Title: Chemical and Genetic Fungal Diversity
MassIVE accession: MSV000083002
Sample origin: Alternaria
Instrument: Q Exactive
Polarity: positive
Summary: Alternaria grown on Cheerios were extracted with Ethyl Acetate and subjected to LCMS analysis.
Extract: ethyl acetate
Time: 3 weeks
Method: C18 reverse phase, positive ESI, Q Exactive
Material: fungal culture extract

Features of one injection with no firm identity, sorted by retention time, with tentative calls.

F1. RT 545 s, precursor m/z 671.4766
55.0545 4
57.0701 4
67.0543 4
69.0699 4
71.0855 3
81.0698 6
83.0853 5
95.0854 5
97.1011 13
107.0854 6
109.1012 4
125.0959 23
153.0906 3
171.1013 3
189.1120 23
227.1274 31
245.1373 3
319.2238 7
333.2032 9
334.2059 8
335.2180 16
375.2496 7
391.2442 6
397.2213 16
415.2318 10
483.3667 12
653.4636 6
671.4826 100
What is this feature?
By mass alone: 171.1013 C9H15O3+, 125.0959 C8H13O+, 109.1012 C8H13+, 107.0854 C8H11+, 97.1011 C7H13+, 95.0854 C7H11+, 83.0853 C6H11+, 81.0698 C6H9+, 71.0855 C5H11+, 69.0699 C5H9+, 67.0543 C5H7+, 57.0701 C4H9+, 55.0545 C4H7+. No formula scored well. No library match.

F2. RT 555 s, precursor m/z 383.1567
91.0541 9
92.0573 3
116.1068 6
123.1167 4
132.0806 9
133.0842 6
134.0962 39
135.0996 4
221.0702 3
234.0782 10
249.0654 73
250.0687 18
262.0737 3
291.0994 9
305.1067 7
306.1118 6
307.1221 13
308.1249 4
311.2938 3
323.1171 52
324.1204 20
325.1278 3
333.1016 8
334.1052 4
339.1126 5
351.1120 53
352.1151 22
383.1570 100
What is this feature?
By mass alone: 134.0962 C9H12N+, 132.0806 C9H10N+, 123.1167 C9H15+, 116.1068 C6H14NO+, 91.0541 C7H7+. No formula scored well. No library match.

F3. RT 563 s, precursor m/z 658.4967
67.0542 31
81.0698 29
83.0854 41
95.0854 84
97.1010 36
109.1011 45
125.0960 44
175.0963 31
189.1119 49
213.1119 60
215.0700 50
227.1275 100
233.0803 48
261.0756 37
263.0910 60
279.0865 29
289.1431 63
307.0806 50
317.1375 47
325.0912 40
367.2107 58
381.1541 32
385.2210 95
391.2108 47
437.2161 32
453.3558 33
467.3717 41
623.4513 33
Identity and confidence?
By mass alone: 125.0960 C8H13O+, 109.1011 C8H13+, 97.1010 C7H13+, 95.0854 C7H11+, 83.0854 C6H11+, 81.0698 C6H9+, 67.0542 C5H7+. No formula scored well. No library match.

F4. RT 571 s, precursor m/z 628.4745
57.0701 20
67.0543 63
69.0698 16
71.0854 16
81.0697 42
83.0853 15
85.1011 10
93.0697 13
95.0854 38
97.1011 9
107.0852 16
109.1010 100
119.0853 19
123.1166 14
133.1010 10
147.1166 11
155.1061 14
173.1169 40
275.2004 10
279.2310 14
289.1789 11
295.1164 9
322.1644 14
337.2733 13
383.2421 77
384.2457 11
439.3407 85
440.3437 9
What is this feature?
Ion formula probably C35H66NO8+.
Peak assignments: 57.0701: C4H9+; 67.0543: C5H7+; 69.0698: C5H9+; 71.0854: C5H11+; 81.0697: C6H9+; 83.0853: C6H11+; 85.1011: C6H13+; 93.0697: C7H9+; 95.0854: C7H11+; 97.1011: C7H13+; 107.0852: C8H11+; 109.1010: C8H13+; 119.0853: C9H11+; 123.1166: C9H15+; 133.1010: C10H13+; 147.1166: C11H15+; 155.1061: C9H15O2+; 173.1169: C9H17O3+; 275.2004: C18H27O2+; 279.2310: C18H31O2+; 289.1789: C18H25O3+; 295.1164: C15H19O6+; 322.1644: C17H24NO5+; 337.2733: C21H37O3+; 383.2421: C21H35O6+; 439.3407: C26H47O5+

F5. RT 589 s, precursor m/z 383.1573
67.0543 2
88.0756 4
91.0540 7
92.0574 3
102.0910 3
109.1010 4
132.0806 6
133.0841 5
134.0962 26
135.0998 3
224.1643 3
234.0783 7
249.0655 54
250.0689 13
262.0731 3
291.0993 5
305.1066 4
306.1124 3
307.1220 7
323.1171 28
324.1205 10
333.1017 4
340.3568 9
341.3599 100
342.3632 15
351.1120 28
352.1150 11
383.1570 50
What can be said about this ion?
By mass alone: 134.0962 C9H12N+, 132.0806 C9H10N+, 91.0540 C7H7+. No formula scored well. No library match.

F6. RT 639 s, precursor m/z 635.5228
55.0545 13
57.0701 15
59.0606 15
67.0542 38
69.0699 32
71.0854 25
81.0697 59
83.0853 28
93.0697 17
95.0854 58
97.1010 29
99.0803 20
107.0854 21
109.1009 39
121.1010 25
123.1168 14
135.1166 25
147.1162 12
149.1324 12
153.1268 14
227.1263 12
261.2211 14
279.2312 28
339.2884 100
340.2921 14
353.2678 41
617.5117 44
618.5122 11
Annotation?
Ion formula probably C39H71O6+.
Peak assignments: 55.0545: C4H7+; 57.0701: C4H9+; 67.0542: C5H7+; 69.0699: C5H9+; 71.0854: C5H11+; 81.0697: C6H9+; 83.0853: C6H11+; 93.0697: C7H9+; 95.0854: C7H11+; 97.1010: C7H13+; 99.0803: C6H11O+; 107.0854: C8H11+; 109.1009: C8H13+; 121.1010: C9H13+; 123.1168: C9H15+; 135.1166: C10H15+; 147.1162: C11H15+; 149.1324: C11H17+; 153.1268: C10H17O+; 261.2211: C18H29O+; 279.2312: C18H31O2+; 339.2884: C21H39O3+; 353.2678: C21H37O4+; 617.5117: C39H69O5+ (loss of H2O)

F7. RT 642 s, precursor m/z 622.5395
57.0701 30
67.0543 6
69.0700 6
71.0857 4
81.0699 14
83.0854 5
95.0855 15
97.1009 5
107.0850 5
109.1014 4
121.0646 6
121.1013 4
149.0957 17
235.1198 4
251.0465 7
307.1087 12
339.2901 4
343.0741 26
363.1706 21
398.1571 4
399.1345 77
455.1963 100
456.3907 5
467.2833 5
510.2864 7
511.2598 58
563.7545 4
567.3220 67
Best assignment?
Ion formula C38H72NO5+; adduct and structure open. This scan alone may not settle the call. Much of the strong signal is not assigned to this ion.

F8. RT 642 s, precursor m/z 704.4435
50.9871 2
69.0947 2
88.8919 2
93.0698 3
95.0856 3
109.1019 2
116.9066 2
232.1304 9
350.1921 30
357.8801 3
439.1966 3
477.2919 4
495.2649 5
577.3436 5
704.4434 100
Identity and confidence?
[M+Na]+ of C36H63N3O9; a weak lead is Enniatin A2, CCC(C)C1C(=O)OC(C(C)C)C(=O)N(C)C(C(C)CC)C(=O)OC(C(C)C)C(=O)N(C)C(CC(C)C)C(=O)OC(C(C)C)C(=O)N1C or something close to it. (p = 0.51).
Peak assignments: 93.0698: C7H9+; 95.0856: C7H11+; 109.1019: C8H13+; 232.1304: C12H19NNaO2+; 439.1966: C22H31O9+; 477.2919: C24H42N2NaO6+; 577.3436: C29H50N2NaO8+; 704.4434: C36H63N3NaO9+ (precursor)
Chance of each structure for C36H63N3O9 [M+Na]+: Enniatin A, CCC(C)C1C(=O)OC(C(C)C)C(=O)N(C)C(C(C)CC)C(=O)OC(C(C)C)C(=O)N(C)C(C(C)CC)C(=O)OC(C(C)C)C(=O)N1C, p=22%; Enniatin A2, CCC(C)C1C(=O)OC(C(C)C)C(=O)N(C)C(C(C)CC)C(=O)OC(C(C)C)C(=O)N(C)C(CC(C)C)C(=O)OC(C(C)C)C(=O)N1C, p=7%; Enniatin C, CC(C)CC1C(=O)OC(C(C)C)C(=O)N(C)C(CC(C)C)C(=O)OC(C(C)C)C(=O)N(C)C(CC(C)C)C(=O)OC(C(C)C)C(=O)N1C, p=5%; CCCCC1C(=O)OC(C(C)C)C(=O)N(C)C(C(C)CC)C(=O)OC(C(C)C)C(=O)N(C)C(C(C)CC)C(=O)OC(C(C)C)C(=O)N1C (in silico), p=3%; not listed, p=63%

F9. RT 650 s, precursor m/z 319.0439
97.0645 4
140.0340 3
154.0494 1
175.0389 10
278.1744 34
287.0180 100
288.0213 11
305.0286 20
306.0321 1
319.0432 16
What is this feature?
[M+H]+ of C15H10O8; a weak lead is Lateropyrone, COC(=O)c1oc(=O)c2c(O)c3c(=O)cc(C)oc3cc2c1O or something close to it. (p = 0.65).
Peak assignments: 175.0389: C10H7O3+; 305.0286: C14H9O8+ (loss of CH2); 319.0432: C15H11O8+ (precursor)
Chance of each structure for C15H10O8 [M+H]+: Lateropyrone, COC(=O)c1oc(=O)c2c(O)c3c(=O)cc(C)oc3cc2c1O, p=26%; COC(=O)c1c(C)c2c(=O)cc(O)c3c(O)oc(O)c(c1=O)c32, p=15%; not listed, p=59%

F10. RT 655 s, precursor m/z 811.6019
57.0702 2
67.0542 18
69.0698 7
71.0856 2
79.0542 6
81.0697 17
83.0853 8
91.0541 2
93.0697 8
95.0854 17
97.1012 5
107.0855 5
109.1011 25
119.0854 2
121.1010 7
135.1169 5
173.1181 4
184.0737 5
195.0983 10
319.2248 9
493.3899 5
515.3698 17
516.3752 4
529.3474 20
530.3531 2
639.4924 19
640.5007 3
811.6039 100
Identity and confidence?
Ion formula probably C48H84NaO8+.
Peak assignments: 57.0702: C4H9+; 67.0542: C5H7+; 69.0698: C5H9+; 71.0856: C5H11+; 79.0542: C6H7+; 81.0697: C6H9+; 83.0853: C6H11+; 91.0541: C7H7+; 93.0697: C7H9+; 95.0854: C7H11+; 97.1012: C7H13+; 107.0855: C8H11+; 109.1011: C8H13+; 119.0854: C9H11+; 121.1010: C9H13+; 135.1169: C10H15+; 184.0737: C9H12O4+•; 195.0983: C9H16NaO3+; 319.2248: C18H32NaO3+; 515.3698: C30H52NaO5+; 529.3474: C30H50NaO6+; 640.5007: C39H69NaO5+•; 811.6039: C48H84NaO8+ (precursor)

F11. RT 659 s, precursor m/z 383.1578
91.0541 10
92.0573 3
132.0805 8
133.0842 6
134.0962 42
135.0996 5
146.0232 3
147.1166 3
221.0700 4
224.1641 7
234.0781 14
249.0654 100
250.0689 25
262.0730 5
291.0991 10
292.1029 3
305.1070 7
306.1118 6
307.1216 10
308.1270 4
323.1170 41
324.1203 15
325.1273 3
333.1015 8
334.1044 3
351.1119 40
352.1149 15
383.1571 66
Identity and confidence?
By mass alone: 134.0962 C9H12N+, 132.0805 C9H10N+, 91.0541 C7H7+. No formula scored well. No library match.

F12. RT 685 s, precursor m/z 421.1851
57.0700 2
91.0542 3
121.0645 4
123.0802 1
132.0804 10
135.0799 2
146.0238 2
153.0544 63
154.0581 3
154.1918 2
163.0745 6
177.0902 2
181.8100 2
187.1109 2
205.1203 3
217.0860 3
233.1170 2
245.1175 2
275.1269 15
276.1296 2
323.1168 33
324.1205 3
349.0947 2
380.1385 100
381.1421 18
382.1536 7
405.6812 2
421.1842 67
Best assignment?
C22H29O8+; most likely C22H28O8 as [M+H]+. No structure assigned. Much of the strong signal is not assigned to this ion.

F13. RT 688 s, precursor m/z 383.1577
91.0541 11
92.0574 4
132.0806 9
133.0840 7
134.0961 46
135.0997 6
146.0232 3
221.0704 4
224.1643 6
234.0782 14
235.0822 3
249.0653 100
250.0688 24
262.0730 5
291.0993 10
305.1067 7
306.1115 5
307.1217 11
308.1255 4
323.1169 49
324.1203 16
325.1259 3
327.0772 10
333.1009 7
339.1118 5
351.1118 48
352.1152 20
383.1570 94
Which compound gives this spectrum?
By mass alone: 134.0961 C9H12N+, 132.0806 C9H10N+, 91.0541 C7H7+. No formula scored well. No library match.

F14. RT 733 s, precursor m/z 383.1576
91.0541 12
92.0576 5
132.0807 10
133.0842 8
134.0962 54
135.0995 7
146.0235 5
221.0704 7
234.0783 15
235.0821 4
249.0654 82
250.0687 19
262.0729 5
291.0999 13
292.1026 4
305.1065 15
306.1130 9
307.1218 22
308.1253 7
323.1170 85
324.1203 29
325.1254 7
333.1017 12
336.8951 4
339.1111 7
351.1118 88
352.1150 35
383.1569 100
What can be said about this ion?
By mass alone: 134.0962 C9H12N+, 132.0807 C9H10N+, 91.0541 C7H7+. No formula scored well. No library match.

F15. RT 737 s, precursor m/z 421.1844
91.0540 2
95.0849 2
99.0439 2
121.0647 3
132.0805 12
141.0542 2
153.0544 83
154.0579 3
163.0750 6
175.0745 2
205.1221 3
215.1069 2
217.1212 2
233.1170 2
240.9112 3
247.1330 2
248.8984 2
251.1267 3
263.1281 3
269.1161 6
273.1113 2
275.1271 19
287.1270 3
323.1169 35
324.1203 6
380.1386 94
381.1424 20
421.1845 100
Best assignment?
C22H29O8+; most likely C22H28O8 as [M+H]+. No structure assigned.
